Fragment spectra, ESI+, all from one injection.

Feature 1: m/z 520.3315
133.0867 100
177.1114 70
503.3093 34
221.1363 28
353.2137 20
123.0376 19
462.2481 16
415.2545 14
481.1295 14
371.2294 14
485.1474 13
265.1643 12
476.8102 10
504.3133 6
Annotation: Tentatively undecaethylene glycol, OCCOCCOCCOCCOCCOCCOCCOCCOCCOCCOCCO (C22H46O12, [M+NH4]+). Likely class: Organooxygen compounds. A better scan would help confirm this. Confidence 0.53. tR 368 s.
Candidates for C22H46O12 [M+NH4]+, with the chance of each: undecaethylene glycol, OCCOCCOCCOCCOCCOCCOCCOCCOCCOCCOCCO, p=53%; other, p=47%

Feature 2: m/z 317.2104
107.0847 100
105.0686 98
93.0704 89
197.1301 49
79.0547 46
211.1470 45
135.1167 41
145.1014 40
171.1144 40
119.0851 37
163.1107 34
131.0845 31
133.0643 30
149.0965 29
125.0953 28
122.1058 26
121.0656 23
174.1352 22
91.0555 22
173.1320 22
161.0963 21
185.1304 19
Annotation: Fragments: 211.1470 C16H19+, 107.0847 C8H11+, 93.0704 C7H9+, 79.0547 C6H7+. Likely formula C20H28O3 ([M+H]+, ion C20H29O3+). Confidence 0.80. tR 343 s.
Candidates for C20H28O3 [M+H]+, with the chance of each: C=CC1(C)CC2CCC3C(C)(C(=O)O)CCCC3(C)C2=CC1=O, p=18%; other, p=82%

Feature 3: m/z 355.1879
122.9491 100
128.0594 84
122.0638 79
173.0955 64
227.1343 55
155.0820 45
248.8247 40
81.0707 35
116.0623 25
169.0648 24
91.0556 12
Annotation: Peaks explained: 173.0955 C12H13O+, 169.0648 C12H9O+, 81.0707 C6H9+. Best ion formula, uncertain: C20H28NaO4+. tR 260 s.

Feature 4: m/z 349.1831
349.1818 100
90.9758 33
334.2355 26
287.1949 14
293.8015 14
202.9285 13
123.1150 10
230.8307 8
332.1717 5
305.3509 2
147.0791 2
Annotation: Best ion formula, uncertain: C14H30NaO8+. This ion alone may not settle the call. tR 82 s.

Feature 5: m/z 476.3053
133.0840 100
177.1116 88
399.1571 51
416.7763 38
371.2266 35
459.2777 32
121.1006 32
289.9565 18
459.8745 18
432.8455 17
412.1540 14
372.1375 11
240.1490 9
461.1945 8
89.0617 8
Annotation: Best ion formula, uncertain: C20H46NO11+. Much of the strong signal is not assigned to this ion. tR 186 s.

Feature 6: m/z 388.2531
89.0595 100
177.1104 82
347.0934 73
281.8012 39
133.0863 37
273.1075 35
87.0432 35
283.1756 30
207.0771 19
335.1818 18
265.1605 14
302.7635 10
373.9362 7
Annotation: Likely Octaethylene glycol, OCCOCCOCCOCCOCCOCCOCCOCCO (C16H34O9, [M+NH4]+). Much of the strong signal is not assigned to this ion. tR 84 s.

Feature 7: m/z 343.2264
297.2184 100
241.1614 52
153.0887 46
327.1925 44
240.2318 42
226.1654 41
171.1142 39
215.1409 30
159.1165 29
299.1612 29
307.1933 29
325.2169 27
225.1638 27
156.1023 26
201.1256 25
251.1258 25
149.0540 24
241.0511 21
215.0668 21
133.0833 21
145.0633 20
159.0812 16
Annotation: Best ion formula, uncertain: C22H31O3+. Much of the strong signal is not assigned to this ion. tR 254 s.

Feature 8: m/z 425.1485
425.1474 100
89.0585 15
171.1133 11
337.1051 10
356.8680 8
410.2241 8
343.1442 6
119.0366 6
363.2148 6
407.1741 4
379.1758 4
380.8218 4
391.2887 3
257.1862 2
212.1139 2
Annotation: Best ion formula, uncertain: C19H31KO6P+. This ion alone may not settle the call. tR 293 s.

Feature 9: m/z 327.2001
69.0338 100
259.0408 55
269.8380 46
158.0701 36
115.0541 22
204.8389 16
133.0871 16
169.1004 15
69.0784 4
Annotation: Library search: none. Formula: undetermined. Fragments with one fitting formula: 115.0541 C9H7+, 69.0338 C4H5O+. tR 114 s.

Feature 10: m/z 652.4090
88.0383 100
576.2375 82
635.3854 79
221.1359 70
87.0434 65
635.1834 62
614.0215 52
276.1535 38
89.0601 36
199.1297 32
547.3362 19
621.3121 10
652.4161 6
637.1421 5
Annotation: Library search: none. Formula: undetermined. Fragments with one fitting formula: 89.0601 C4H9O2+, 88.0383 C3H6NO2+, 87.0434 C4H7O2+. Possible markers: 89.0601 (polyethylene glycol unit). tR 259 s.

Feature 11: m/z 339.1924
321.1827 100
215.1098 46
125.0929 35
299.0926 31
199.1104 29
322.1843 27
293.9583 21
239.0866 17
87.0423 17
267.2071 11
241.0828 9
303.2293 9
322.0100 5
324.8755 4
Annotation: Fragment formulas: 321.1827 C20H26NaO2+, 125.0929 C6H14NaO+. Likely formula C20H28O3 ([M+Na]+, ion C20H28NaO3+). Confidence 0.71. tR 343 s.
Candidates for C20H28O3 [M+Na]+, with the chance of each: CC(C)(O)c1ccc2c(c1)CCC1C(C)(C(=O)O)CCCC21C, p=44%; CC(C)c1ccc2c(c1)C(O)CC1C(C)(C(=O)O)CCCC21C, p=8%; other, p=48%

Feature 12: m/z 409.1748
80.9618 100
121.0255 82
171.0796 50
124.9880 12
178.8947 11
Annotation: Best ion formula, uncertain: C19H31NaO6P+. This ion alone may not settle the call. Confidence 0.73. tR 297 s.

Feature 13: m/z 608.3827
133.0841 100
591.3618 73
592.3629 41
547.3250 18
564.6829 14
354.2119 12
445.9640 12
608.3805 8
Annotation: Ion formula C26H58NO14+; adduct and structure open. A better scan would help confirm this. tR 135 s.

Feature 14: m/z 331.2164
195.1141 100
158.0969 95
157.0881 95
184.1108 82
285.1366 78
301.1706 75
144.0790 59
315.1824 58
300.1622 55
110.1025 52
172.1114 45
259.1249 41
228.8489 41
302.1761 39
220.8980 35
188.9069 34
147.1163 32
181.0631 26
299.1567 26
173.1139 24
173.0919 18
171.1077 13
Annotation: Best ion formula, uncertain: C23H27N2+. Much of the strong signal is not assigned to this ion. tR 63 s.

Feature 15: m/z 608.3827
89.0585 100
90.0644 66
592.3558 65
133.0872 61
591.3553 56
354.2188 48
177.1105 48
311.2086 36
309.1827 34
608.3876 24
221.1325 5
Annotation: Assigned ions: 592.3558 C25H54NO14+, 591.3553 C26H55O14+, 309.1827 C21H25O2+. Best ion formula, uncertain: C26H58NO14+. tR 285 s.

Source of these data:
Instrument: 6545 Q-TOF LC/MS
Sample metadata: method: methanol blank; run type: blank
Project: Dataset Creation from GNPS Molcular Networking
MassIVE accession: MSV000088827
